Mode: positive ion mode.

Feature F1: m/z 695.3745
86.0975	290	C5H12N+
130.0652	340	C9H8N+
136.0760	154	C8H10NO+
159.0931	491	C10H11N2+
201.1232	213	C9H17N2O3+
207.1154	181
217.1356	557	C13H17N2O+
235.1179	223	C10H19O6+
245.1304	999	C14H17N2O2+
246.1329	169
247.1487	161	C19H19+
344.1984	433	C19H26N3O3+
345.1077	217
461.2766	508
ID: Ion C36H51N6O8+, likely [M+H]+ of C36H50N6O8; structure open. A better scan would help confirm this. (p = 0.84). RT = 249 s.
Chance of each structure for C36H50N6O8 [M+H]+: CC(NC(=O)C(N)Cc1ccc(O)cc1)C(=O)N1CCCC1C(=O)NC(Cc1ccccc1)C(=O)NC(C(=O)NC(C(=O)O)C(C)C)C(C)C (in silico) (18%); not listed (82%)

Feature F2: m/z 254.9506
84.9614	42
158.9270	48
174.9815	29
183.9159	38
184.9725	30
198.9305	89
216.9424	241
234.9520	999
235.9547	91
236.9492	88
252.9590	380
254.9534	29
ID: Reads as inorganic or metal-containing ion. (p = 0.80). RT = 97 s

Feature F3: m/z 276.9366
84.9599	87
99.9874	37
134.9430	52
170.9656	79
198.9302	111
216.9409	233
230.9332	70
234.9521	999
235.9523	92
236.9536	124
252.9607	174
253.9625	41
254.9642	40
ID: Reads as inorganic or metal-containing ion. (p = 0.80). RT = 101 s

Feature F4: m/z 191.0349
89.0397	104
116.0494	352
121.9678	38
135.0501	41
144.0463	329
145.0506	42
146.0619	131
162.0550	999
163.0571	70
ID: Best ion formula, uncertain: C10H7O4+. This ion alone may not settle the call. Some main peaks are unassigned, so the spectrum may be mixed. RT = 165 s

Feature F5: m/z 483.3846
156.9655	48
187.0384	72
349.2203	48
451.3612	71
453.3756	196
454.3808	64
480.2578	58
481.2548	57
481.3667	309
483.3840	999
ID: Candidate ion formulas, none certain: C32H51O3+ (66% of fragment height). If right, neutral C32H50O3, [M+H]+. If C32H51O3+: assigned ions: 453.3756 C31H49O2+, 451.3612 C31H47O2+, 187.0384 C11H7O3+. Precursor loses CH2O to 453.3756, CH4O to 451.3612. RT = 487 s

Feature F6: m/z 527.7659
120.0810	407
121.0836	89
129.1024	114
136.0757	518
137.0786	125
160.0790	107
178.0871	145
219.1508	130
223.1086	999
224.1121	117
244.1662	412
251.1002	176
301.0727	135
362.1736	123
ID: Low-mass fragments fit 120.0810 C8H10N+. RT = 197 s

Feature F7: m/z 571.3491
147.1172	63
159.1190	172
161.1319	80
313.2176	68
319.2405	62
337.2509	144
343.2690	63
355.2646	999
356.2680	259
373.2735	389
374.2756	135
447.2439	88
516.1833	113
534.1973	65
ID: Ion formula C30H51O10+; adduct and structure open. A better scan would help confirm this. Some main peaks are unassigned, so the spectrum may be mixed. RT = 285 s

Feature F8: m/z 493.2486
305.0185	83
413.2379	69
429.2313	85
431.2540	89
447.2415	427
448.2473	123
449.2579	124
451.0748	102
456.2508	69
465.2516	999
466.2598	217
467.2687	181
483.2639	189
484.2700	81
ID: Precursor loses CO to 465.2516, CO2 to 449.2579, CH2O2 to 447.2415. RT = 335 s

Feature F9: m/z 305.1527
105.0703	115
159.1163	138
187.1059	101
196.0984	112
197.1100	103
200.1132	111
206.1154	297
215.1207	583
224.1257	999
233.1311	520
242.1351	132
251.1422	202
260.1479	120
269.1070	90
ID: Low-mass fragments fit 105.0703 C8H9+. RT = 303 s

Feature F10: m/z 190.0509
116.0496	146	C8H6N+ (loss of C2H2O3)
134.0593	50
144.0448	192	C9H6NO+ (loss of CH2O2)
145.0535	57
146.0589	78
162.0558	999	C9H8NO2+ (loss of CO)
ID: Likely Kynurenic acid, O=C(O)c1cc(=O)c2ccccc2[nH]1 (C10H7NO3, [M+H]+). (p = 0.79). RT = 166 s.
Chance of each structure for C10H7NO3 [M+H]+: Kynurenic acid, O=C(O)c1cc(=O)c2ccccc2[nH]1 (79%); 8-hydroxy-2-quinolinecarboxylic acid, O=C(O)c1ccc2cccc(O)c2n1 (5%); not listed (16%)

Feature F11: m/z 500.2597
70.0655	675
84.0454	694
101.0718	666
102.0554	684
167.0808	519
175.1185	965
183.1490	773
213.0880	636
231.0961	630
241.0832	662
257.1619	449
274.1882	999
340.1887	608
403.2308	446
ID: Low-mass fragments fit 102.0554 C4H8NO2+, 101.0718 C4H9N2O+, 84.0454 C4H6NO+, 70.0655 C4H8N+. RT = 186 s

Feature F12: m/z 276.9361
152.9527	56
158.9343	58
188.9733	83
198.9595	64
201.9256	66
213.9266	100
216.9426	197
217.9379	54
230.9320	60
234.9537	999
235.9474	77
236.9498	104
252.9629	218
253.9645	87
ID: Reads as inorganic or metal-containing ion. (p = 0.80). RT = 71 s

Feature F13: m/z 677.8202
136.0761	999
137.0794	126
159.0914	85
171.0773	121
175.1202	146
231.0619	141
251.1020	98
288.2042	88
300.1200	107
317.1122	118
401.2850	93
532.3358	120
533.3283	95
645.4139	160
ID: Not annotated. RT = 241 s

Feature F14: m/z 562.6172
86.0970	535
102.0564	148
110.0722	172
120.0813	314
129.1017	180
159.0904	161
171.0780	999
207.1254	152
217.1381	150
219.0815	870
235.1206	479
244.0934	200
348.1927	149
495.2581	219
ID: Low-mass fragments fit 120.0813 C8H10N+, 102.0564 C4H8NO2+, 86.0970 C5H12N+. RT = 238 s

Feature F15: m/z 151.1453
58.0671	108
59.0742	23
76.0765	999	C3H10NO+ (loss of C3H9NO)
77.0781	48
84.0833	20
108.0417	20
108.0834	21
109.0518	37
110.0337	35
119.0358	36
133.0515	44
135.0320	58
135.0569	40
ID: Best ion formula, uncertain: C6H19N2O2+. The call may need more than this one scan. (p = 0.79). RT = 17 s

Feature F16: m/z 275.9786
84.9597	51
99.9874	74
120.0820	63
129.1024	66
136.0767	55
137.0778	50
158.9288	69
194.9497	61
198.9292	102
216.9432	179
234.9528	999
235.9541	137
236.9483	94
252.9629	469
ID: Reads as inorganic or metal-containing ion. (p = 0.80). RT = 142 s

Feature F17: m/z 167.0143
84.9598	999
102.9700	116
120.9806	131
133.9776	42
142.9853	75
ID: Reads as inorganic or metal-containing ion. (p = 0.80). RT = 118 s

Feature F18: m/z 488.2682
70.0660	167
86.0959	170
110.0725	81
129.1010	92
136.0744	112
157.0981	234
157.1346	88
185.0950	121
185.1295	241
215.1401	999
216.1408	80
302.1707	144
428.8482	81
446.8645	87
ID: Low-mass fragments fit 86.0959 C5H12N+, 70.0660 C4H8N+. RT = 190 s

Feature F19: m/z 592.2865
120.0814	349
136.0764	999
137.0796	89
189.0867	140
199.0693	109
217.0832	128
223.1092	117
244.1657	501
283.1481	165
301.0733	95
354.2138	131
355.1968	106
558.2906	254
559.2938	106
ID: Low-mass fragments fit 120.0814 C8H10N+. RT = 201 s

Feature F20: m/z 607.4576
165.0923	107	C10H13O2+
337.2377	298
338.2419	58
481.3637	28
605.4229	77
607.4579	999	precursor
ID: Best ion formula, uncertain: C34H64NaO7+. RT = 450 s

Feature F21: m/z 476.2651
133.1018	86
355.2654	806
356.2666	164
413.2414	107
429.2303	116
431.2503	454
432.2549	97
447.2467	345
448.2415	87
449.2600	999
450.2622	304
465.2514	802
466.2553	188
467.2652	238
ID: Low-mass fragments fit 133.1018 C10H13+. RT = 335 s

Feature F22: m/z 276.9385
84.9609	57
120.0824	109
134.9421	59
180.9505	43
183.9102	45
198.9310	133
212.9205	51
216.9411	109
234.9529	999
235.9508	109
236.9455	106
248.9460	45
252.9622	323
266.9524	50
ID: Reads as inorganic or metal-containing ion. (p = 0.80). RT = 136 s

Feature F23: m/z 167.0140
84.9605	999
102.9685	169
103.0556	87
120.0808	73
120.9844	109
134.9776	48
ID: Reads as inorganic or metal-containing ion. (p = 0.80). RT = 77 s

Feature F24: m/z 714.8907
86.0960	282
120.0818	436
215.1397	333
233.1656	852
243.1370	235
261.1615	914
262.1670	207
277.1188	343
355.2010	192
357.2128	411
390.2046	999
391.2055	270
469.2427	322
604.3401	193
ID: Low-mass fragments fit 120.0818 C8H10N+, 86.0960 C5H12N+. RT = 234 s

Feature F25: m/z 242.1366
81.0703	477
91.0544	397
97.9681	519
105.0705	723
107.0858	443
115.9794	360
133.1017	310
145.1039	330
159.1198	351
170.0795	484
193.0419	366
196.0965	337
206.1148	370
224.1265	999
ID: Precursor loses H2O to 224.1265, 2 H2O to 206.1148. RT = 330 s

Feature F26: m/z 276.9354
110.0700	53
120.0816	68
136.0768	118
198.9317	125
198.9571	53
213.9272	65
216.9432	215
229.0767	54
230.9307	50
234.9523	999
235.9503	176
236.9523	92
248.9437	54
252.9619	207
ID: Reads as inorganic or metal-containing ion. (p = 0.80). RT = 139 s

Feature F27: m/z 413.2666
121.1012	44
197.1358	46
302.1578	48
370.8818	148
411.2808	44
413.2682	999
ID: Best ion formula, uncertain: C24H38NaO4+. A better scan would help confirm this. RT = 295 s

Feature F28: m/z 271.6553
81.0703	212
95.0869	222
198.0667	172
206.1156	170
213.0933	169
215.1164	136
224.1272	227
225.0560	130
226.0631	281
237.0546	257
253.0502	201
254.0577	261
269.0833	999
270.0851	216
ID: No confident match or formula. RT = 304 s

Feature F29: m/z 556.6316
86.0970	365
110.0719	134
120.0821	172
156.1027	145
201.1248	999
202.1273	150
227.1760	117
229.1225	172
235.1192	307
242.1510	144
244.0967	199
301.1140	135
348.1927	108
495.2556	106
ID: Low-mass fragments fit 120.0821 C8H10N+, 86.0970 C5H12N+. RT = 240 s

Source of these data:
Organism: Mus musculus
MS platform: maXis
Preparation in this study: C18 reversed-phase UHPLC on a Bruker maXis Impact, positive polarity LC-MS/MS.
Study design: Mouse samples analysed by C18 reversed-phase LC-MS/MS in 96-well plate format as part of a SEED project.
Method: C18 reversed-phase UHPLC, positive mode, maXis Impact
Project: SEED - select analysis files
Accession: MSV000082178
